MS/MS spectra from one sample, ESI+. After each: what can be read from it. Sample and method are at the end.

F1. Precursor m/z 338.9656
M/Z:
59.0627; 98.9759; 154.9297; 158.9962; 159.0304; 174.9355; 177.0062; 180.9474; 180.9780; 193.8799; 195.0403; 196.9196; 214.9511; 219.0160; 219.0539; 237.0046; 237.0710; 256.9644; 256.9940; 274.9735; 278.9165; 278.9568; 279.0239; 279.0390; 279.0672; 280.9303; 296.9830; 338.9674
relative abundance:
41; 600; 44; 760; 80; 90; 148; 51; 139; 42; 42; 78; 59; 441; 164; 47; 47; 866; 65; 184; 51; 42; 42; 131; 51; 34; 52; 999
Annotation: Likely inorganic or metal-containing ion. It comes off at 0.1 min.

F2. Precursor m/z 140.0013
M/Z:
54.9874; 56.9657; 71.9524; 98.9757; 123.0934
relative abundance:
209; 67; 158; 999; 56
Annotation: Likely inorganic or metal-containing ion. It comes off at 0.1 min.

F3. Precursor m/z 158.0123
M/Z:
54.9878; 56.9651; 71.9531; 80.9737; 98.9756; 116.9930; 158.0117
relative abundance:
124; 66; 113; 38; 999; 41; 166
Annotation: Likely inorganic or metal-containing ion. It comes off at 0.1 min.

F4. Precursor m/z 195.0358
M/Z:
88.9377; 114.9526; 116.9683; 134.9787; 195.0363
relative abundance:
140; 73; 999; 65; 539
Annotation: Likely inorganic or metal-containing ion. It comes off at 0.1 min.

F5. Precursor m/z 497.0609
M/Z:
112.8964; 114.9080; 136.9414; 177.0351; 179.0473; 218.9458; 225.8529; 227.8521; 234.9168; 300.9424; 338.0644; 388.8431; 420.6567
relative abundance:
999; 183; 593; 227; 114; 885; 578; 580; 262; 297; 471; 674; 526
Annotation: Likely inorganic or metal-containing ion. This scan alone may not settle the call. It comes off at 0.4 min.

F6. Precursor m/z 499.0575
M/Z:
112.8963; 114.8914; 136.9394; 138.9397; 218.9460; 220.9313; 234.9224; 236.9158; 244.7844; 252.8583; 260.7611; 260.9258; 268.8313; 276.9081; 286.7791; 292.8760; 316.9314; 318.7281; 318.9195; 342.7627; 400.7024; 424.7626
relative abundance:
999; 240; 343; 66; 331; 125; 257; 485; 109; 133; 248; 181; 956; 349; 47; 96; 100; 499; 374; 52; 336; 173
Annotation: Likely inorganic or metal-containing ion. It comes off at 0.4 min.

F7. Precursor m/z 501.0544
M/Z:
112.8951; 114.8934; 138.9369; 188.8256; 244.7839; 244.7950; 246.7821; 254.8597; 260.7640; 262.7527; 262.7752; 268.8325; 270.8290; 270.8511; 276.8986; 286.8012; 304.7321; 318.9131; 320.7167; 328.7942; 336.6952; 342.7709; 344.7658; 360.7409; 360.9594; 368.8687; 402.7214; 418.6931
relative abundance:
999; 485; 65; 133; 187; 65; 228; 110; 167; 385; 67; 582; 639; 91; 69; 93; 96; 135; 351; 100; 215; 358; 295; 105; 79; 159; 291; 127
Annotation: Likely inorganic or metal-containing ion. It comes off at 0.4 min.

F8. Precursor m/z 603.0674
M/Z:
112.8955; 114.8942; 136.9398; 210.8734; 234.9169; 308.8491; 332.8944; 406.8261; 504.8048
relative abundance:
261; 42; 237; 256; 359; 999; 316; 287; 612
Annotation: Likely inorganic or metal-containing ion. It comes off at 0.4 min.

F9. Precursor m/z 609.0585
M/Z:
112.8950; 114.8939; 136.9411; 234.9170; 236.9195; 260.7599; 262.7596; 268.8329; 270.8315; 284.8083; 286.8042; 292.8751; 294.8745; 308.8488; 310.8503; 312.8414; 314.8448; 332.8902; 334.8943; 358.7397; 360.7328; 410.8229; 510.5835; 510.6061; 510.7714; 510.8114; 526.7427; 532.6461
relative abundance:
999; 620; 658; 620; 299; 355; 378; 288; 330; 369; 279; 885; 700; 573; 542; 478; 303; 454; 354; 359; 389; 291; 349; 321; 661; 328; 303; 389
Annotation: Likely inorganic or metal-containing ion. This scan alone may not settle the call. It comes off at 0.4 min.

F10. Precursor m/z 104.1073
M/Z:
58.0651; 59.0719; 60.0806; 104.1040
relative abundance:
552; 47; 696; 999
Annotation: Ranked ion formulas (unconfirmed): C5H14NO+, score 0.45. Precursor loses C2H6O to 58.0651. Small ions: 60.0806 C3H10N+, 58.0651 C3H8N+. It comes off at 0.4 min.

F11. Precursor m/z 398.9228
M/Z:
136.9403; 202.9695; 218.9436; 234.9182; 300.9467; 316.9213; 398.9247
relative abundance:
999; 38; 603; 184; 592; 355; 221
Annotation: Likely inorganic or metal-containing ion. It comes off at 0.4 min.

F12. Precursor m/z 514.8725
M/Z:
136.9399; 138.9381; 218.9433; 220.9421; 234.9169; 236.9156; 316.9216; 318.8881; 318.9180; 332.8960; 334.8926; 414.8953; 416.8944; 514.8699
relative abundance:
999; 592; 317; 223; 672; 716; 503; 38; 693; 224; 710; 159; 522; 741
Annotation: Likely inorganic or metal-containing ion. It comes off at 0.4 min.

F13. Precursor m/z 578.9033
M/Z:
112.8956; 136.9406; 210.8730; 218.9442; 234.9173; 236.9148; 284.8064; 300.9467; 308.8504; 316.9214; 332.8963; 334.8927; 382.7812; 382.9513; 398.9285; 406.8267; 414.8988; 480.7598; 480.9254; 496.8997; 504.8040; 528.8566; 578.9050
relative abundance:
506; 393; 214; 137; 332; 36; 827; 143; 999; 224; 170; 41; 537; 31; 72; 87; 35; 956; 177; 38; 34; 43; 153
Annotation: Likely inorganic or metal-containing ion. It comes off at 0.4 min.

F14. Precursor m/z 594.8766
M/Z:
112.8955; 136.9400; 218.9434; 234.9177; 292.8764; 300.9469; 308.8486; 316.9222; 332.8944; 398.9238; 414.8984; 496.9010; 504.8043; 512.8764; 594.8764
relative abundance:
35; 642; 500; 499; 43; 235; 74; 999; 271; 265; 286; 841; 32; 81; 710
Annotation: Likely inorganic or metal-containing ion. It comes off at 0.4 min.

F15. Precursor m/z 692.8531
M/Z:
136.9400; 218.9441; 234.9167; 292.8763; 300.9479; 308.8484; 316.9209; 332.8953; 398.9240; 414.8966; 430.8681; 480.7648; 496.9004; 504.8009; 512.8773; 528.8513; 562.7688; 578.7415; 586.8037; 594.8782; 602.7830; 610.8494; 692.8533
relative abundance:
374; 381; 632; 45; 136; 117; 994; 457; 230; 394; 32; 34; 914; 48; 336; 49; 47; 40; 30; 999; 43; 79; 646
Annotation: Likely inorganic or metal-containing ion. It comes off at 0.4 min.

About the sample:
Organism: Homo sapiens
Material: cultured liver cells
Method: positive mode QTOF
Strain: Huh-7
Data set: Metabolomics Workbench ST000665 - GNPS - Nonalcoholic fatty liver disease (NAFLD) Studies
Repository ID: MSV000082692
